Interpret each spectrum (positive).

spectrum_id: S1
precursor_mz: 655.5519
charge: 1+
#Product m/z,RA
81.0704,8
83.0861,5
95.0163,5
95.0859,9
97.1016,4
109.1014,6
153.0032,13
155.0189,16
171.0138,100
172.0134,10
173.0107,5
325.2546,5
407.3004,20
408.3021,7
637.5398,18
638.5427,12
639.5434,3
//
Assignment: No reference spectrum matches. No confident formula. Low-mass fragments fit 109.1014 C8H13+, 95.0859 C7H11+, 83.0861 C6H11+, 81.0704 C6H9+. RT 6.0 min.

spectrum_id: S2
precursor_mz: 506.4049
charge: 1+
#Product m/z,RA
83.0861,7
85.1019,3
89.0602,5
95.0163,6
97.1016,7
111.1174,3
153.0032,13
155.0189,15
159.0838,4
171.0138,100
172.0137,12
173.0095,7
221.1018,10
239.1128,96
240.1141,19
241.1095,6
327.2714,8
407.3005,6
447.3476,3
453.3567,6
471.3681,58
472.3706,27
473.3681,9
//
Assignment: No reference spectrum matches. No confident formula. Precursor loses H2O + NH3 to 471.3681. Low-mass fragments fit 97.1016 C7H13+, 89.0602 C4H9O2+, 83.0861 C6H11+. RT 6.0 min.

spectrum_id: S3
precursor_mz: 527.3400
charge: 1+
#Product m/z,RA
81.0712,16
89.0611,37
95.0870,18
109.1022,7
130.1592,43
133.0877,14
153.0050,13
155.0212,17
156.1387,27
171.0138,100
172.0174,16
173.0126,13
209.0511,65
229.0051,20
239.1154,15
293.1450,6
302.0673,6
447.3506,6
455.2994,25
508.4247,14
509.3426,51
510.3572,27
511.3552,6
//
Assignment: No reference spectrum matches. No confident formula. Low-mass fragments fit 156.1387 C9H18NO+, 130.1592 C8H20N+, 109.1022 C8H13+. RT 6.0 min.

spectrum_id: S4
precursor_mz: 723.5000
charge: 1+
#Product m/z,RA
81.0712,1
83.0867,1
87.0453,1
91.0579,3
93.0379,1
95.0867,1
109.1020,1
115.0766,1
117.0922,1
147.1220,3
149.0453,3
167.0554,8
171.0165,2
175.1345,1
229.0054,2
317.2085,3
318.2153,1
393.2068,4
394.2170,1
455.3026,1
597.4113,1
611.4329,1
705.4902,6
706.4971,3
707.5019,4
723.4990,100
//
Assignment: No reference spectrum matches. No confident formula. Precursor loses H2O to 705.4902. Low-mass fragments fit 109.1020 C8H13+. RT 6.1 min.

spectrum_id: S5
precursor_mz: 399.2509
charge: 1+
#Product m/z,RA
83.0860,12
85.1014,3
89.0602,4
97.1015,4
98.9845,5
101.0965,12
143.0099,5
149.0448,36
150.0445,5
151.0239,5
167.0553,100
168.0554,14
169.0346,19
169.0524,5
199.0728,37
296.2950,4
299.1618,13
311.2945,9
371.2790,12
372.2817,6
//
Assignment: Tentative composition C18H40O7P+. RT 6.1 min.

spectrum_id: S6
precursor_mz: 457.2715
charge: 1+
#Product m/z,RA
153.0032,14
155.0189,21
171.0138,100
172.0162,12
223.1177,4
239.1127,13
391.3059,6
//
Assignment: The ion is C26H42KO4+. This ion alone may not settle the call. Much of the strong signal is not assigned to this ion. RT 6.1 min.

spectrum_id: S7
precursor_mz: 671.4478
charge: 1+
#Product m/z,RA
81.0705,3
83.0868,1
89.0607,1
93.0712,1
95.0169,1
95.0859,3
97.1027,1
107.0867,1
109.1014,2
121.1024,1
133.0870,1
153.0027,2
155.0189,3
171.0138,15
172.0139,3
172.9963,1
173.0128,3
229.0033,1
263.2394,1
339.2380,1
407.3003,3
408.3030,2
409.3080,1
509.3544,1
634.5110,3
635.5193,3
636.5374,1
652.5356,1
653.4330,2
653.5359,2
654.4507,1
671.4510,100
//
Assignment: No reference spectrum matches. No confident formula. Low-mass fragments fit 133.0870 C6H13O3+, 109.1014 C8H13+, 95.0859 C7H11+, 89.0607 C4H9O2+, 81.0705 C6H9+. RT 6.1 min.

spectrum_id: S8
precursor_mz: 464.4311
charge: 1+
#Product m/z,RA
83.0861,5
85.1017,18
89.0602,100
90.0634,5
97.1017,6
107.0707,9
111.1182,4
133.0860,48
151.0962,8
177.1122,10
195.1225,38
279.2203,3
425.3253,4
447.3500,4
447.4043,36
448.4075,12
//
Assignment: [M+NH4]+ of C26H54O5; a weak lead is 2-[2-[2-(2-octadecoxyethoxy)ethoxy]ethoxy]ethanol, CCCCCCCCCCCCCCCCCCOCCOCCOCCOCCO or something close to it. Class: Organooxygen compounds. RT 6.1 min.
Peak assignments: 447.4043 C26H55O5+ loss of NH3; 195.1225 C8H19O5+; 151.0962 C6H15O4+; 107.0707 C4H11O3+; 97.1017 C7H13+; 85.1017 C6H13+; 83.0861 C6H11+
Candidates for C26H54O5 [M+NH4]+, with the chance of each: 2-[2-[2-(2-octadecoxyethoxy)ethoxy]ethoxy]ethanol, CCCCCCCCCCCCCCCCCCOCCOCCOCCOCCO (0.69); something else (0.31)

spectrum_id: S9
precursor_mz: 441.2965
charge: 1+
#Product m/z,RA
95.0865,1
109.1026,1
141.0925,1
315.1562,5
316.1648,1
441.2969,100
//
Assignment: C26H42NaO4+; most likely C26H42O4 as [M+Na]+. No structure assigned. RT 6.1 min.
Peak assignments: 441.2969 precursor; 316.1648 C17H25NaO4+•; 315.1562 C17H24NaO4+; 95.0865 C7H11+
Candidates for C26H42O4 [M+Na]+, with the chance of each: Diisononyl phthalate, CC(C)CCCCCCOC(=O)c1ccccc1C(=O)OCCCCCCC(C)C (0.30); bis(2-ethylheptyl) benzene-1,2-dicarboxylate, CCCCCC(CC)COC(=O)c1ccccc1C(=O)OCC(CC)CCCCC (0.08); bis(2,5-dimethylheptyl) benzene-1,2-dicarboxylate, CCC(C)CCC(C)COC(=O)c1ccccc1C(=O)OCC(C)CCC(C)CC (0.07); bis(2-methyloctyl) benzene-1,2-dicarboxylate, CCCCCCC(C)COC(=O)c1ccccc1C(=O)OCC(C)CCCCCC (0.05); CCCCC(CC)CCOC(=O)c1ccccc1C(=O)OCC(C)CCC(C)CC (0.03); something else (0.47)

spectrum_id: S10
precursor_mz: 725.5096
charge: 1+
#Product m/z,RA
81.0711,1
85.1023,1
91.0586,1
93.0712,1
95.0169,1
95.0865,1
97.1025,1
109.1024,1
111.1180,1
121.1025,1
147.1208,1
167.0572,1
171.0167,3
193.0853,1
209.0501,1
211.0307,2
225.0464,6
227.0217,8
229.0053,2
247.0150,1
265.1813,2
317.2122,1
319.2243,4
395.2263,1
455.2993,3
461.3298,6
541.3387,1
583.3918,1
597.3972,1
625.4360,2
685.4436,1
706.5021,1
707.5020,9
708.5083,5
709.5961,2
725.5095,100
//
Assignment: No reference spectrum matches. Ranked ion formulas (unconfirmed): C36H74N2O10P+ (84% of fragment height). Precursor loses H2O to 707.5020. Low-mass fragments fit 95.0865 C7H11+. RT 6.2 min.

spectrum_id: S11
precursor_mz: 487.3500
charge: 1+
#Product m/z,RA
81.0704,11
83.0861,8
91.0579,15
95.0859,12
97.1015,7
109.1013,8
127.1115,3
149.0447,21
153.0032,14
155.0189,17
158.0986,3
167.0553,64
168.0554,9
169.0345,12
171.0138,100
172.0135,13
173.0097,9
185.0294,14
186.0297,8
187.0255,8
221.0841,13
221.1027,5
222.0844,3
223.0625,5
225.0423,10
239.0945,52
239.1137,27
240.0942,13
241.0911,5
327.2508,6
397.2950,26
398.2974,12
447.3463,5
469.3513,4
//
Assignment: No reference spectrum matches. No confident formula. Low-mass fragments fit 168.0554 C10H6N3+, 109.1013 C8H13+, 97.1015 C7H13+, 95.0859 C7H11+, 83.0861 C6H11+, 81.0704 C6H9+. RT 6.2 min.

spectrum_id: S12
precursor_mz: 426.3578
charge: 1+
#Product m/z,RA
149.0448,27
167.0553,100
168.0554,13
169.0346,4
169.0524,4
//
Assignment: Reads as siloxane background ion. RT 6.2 min.

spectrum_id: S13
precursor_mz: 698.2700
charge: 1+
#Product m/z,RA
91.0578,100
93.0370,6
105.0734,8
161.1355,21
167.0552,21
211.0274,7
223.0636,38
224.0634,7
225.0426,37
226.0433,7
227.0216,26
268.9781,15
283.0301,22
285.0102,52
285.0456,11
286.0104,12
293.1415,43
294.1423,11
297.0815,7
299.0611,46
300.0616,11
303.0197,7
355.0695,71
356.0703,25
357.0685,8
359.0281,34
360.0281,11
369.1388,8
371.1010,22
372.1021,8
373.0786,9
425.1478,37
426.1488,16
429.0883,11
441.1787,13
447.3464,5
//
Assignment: Reads as siloxane background ion. RT 6.3 min.

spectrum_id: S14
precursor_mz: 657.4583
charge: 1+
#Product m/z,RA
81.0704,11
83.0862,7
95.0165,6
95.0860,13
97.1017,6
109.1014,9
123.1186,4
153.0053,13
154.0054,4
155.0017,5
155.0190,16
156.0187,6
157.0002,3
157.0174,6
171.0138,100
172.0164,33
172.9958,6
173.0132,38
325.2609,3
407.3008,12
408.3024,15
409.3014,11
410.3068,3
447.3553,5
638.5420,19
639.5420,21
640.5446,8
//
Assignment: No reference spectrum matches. No confident formula. Low-mass fragments fit 109.1014 C8H13+, 97.1017 C7H13+, 95.0860 C7H11+, 83.0862 C6H11+, 81.0704 C6H9+. RT 6.3 min.

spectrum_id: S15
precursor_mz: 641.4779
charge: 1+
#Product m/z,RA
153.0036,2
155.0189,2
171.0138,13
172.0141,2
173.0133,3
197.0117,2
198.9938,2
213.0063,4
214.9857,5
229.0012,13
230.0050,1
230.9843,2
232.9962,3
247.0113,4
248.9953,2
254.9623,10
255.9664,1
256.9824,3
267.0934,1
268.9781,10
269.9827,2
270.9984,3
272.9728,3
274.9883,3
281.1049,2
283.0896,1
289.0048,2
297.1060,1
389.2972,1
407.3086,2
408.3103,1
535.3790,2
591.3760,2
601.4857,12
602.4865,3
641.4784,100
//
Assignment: Tentative composition C38H66NaO6+. This ion alone may not settle the call. RT 6.3 min.

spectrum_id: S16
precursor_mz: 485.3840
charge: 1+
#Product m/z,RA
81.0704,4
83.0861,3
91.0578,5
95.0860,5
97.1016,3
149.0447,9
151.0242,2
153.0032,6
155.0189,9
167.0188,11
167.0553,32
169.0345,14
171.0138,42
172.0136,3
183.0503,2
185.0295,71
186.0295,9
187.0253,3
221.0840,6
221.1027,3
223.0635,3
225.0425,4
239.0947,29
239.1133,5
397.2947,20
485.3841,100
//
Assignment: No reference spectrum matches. No confident formula. Low-mass fragments fit 95.0860 C7H11+, 81.0704 C6H9+. RT 6.3 min.

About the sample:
Mass spectrometer: Q Exactive
Run type: blank
Data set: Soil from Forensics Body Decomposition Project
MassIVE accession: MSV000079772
